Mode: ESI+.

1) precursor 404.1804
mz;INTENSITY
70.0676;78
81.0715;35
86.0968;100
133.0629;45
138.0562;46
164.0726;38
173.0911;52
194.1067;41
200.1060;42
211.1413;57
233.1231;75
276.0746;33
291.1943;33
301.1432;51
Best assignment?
By mass alone: 138.0562 C7H8NO2+, 86.0968 C5H12N+. Commonly read as 86.0968 (leucine or isoleucine immonium), though other structures fit. RT 16.0 min.

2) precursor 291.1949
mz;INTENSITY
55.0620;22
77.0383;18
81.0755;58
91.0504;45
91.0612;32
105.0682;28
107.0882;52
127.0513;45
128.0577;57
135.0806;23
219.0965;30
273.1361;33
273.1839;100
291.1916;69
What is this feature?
Neutral losses: H2O to 273.1839. By mass alone: 77.0383 C6H5+. RT 16.2 min.

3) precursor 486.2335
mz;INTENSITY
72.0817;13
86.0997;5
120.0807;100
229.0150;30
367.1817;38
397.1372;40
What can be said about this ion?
Formula candidates: C23H36NO10+ (94% of fragment height). By mass alone: 120.0807 C8H10N+, 72.0817 C4H10N+. Commonly read as 120.0807 (phenylalanine immonium), though other structures fit. RT 16.2 min.

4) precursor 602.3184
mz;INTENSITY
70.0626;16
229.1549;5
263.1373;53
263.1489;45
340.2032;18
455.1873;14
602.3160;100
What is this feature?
Best ion formula, uncertain: C30H44N5O8+. This ion alone may not settle the call. Confidence 0.69. RT 16.4 min.
Assigned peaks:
- 602.3160 C30H44N5O8+ (precursor)
- 455.1873 C27H25N3O4+•
- 340.2032 C20H26N3O2+
- 229.1549 C11H21N2O3+

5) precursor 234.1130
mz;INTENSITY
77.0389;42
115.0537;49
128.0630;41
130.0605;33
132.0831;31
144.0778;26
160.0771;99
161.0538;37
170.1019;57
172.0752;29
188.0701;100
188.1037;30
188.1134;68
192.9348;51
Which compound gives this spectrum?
Likely formula C13H15NO3 ([M+H]+, ion C13H16NO3+). RT 15.9 min.

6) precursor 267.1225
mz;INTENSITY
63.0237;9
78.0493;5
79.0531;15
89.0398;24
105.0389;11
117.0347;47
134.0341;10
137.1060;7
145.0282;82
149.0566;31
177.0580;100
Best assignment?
Likely formula C14H18O5 ([M+H]+, ion C14H19O5+). RT 16.4 min.

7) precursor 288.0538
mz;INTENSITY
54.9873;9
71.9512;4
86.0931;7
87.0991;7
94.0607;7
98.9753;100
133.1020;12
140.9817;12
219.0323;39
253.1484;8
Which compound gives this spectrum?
Formula candidates: C11H14NO6S+ (57% of fragment height). By mass alone: 133.1020 C10H13+. RT 16.3 min.

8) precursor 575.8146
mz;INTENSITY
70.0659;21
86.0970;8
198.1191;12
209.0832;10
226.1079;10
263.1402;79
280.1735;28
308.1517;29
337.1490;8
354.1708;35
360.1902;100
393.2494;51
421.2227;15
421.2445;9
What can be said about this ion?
By mass alone: 86.0970 C5H12N+, 70.0659 C4H8N+. Commonly read as 70.0659 (proline immonium), though other structures fit. RT 15.9 min.

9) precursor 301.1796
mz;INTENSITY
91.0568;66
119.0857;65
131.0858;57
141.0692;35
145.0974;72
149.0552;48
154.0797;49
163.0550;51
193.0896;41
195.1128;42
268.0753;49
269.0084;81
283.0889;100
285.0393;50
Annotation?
By mass alone: 131.0858 C10H11+, 119.0857 C9H11+. RT 16.4 min.

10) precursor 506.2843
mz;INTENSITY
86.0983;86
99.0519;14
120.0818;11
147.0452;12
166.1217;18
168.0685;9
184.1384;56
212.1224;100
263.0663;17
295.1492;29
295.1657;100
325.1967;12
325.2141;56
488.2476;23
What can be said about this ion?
By mass alone: 120.0818 C8H10N+. RT 16.1 min.

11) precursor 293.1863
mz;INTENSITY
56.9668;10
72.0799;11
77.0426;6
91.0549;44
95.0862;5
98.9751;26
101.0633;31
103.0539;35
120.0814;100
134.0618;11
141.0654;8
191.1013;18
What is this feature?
Formula candidates: C16H25N2O3+ (54% of fragment height). By mass alone: 120.0814 C8H10N+, 103.0539 C8H7+, 91.0549 C7H7+, 72.0799 C4H10N+. Commonly read as 120.0814 (phenylalanine immonium), 91.0549 (benzyl or tropylium), though other structures fit. RT 16.3 min.

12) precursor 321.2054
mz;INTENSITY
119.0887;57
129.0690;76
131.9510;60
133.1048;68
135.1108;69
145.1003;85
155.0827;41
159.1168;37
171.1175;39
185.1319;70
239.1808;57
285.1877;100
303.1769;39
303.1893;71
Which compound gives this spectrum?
Likely formula C19H28O4 ([M+H]+, ion C19H29O4+). Much of the strong signal is not assigned to this ion. RT 16.3 min.

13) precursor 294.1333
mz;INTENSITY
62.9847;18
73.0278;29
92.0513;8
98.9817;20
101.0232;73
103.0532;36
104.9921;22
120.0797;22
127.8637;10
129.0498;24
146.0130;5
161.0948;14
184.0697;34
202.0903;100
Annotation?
By mass alone: 101.0232 C4H5O3+, 73.0278 C3H5O2+. RT 16.2 min.

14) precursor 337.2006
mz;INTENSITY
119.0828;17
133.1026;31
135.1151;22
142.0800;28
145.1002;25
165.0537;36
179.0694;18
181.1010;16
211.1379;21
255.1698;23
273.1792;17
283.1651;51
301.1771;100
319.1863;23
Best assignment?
Likely formula C19H28O5 ([M+H]+, ion C19H29O5+). RT 16.4 min.

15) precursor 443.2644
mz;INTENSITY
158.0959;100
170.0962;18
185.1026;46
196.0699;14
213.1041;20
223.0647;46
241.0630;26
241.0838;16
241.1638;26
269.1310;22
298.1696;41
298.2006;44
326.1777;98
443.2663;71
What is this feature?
By mass alone: 170.0962 C12H12N+. RT 15.9 min.

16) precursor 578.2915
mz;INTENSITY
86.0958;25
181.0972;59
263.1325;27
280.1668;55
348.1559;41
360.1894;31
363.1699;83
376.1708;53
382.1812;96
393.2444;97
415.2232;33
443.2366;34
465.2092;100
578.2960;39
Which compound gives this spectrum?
By mass alone: 86.0958 C5H12N+. Commonly read as 86.0958 (leucine or isoleucine immonium), though other structures fit. RT 15.9 min.

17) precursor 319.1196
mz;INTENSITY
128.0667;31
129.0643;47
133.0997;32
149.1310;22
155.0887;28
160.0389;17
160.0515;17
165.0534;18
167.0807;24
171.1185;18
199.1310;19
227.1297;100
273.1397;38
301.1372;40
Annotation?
No confident match or formula. RT 16.4 min.

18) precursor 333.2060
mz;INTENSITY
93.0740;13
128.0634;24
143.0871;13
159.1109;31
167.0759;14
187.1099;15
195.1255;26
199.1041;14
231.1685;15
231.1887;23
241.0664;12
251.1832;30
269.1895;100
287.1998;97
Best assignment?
Likely formula C20H28O4 ([M+H]+, ion C20H29O4+). RT 16.0 min.

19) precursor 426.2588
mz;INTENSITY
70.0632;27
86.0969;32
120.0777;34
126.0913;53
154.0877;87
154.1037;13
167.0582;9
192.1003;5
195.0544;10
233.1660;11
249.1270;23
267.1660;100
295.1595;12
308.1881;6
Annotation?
By mass alone: 154.0877 C8H12NO2+, 86.0969 C5H12N+. Commonly read as 86.0969 (leucine or isoleucine immonium), though other structures fit. RT 16.1 min.

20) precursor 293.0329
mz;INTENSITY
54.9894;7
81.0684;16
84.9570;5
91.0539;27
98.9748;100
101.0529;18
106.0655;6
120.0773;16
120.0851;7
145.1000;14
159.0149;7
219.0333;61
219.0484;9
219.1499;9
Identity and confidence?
Neutral losses: C2H2O3 to 219.0333. By mass alone: 106.0655 C7H8N+, 91.0539 C7H7+. Commonly read as 91.0539 (benzyl or tropylium), though other structures fit. RT 16.3 min.

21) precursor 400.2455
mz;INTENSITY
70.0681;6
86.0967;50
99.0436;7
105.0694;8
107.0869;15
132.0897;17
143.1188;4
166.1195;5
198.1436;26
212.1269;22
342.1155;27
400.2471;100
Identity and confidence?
By mass alone: 143.1188 C7H15N2O+, 107.0869 C8H11+, 86.0967 C5H12N+. Commonly read as 86.0967 (leucine or isoleucine immonium), though other structures fit. RT 15.9 min.

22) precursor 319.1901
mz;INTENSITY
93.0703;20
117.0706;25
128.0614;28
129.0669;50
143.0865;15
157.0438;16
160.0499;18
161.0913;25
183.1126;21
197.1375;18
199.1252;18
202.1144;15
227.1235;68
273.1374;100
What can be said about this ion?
Best ion formula, uncertain: C19H27O4+. This ion alone may not settle the call. Much of the strong signal is not assigned to this ion. RT 16.4 min.

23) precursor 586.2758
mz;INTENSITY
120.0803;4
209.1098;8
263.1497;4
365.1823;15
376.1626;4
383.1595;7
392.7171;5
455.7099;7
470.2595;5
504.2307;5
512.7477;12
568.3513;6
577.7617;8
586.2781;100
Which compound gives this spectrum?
No confident match or formula. RT 15.9 min.

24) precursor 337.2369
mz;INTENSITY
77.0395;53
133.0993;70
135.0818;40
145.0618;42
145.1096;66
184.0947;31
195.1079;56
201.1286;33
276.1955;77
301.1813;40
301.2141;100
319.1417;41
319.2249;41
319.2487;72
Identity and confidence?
Ion formula C20H33O4+; adduct and structure open. Much of the strong signal is not assigned to this ion. RT 16.3 min.

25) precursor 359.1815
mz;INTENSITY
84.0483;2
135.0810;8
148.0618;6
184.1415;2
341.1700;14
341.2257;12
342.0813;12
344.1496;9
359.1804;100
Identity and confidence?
Best ion formula, uncertain: C19H28NaO5+. This ion alone may not settle the call. RT 16.4 min.

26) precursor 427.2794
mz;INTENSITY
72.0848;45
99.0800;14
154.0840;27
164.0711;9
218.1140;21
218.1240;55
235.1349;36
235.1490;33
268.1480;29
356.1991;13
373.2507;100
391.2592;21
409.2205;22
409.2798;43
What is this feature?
Neutral losses: 2 H2O to 391.2592, 3 H2O to 373.2507. RT 16.1 min.

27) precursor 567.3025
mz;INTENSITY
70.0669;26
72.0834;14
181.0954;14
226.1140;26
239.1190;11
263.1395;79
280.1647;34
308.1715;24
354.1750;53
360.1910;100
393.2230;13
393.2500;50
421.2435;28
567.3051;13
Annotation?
Neutral losses: C6H10O4 to 421.2435. RT 15.9 min.

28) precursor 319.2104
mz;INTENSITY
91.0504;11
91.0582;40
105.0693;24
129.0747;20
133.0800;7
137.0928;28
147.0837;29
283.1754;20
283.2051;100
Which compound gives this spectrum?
Formula candidates: C20H31OS+ (57% of fragment height). RT 16.0 min.

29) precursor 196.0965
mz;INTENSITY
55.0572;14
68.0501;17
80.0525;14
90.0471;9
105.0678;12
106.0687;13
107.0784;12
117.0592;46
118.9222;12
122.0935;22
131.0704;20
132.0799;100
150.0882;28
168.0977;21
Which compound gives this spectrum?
Best ion formula, uncertain: C10H14NO3+. The call may need more than this one scan. RT 16.3 min.

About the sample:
Source given for the study: vinegar
Acquired on: Agilent 5977B,  TripleTOF5600
Material: commercial vinegar
Study: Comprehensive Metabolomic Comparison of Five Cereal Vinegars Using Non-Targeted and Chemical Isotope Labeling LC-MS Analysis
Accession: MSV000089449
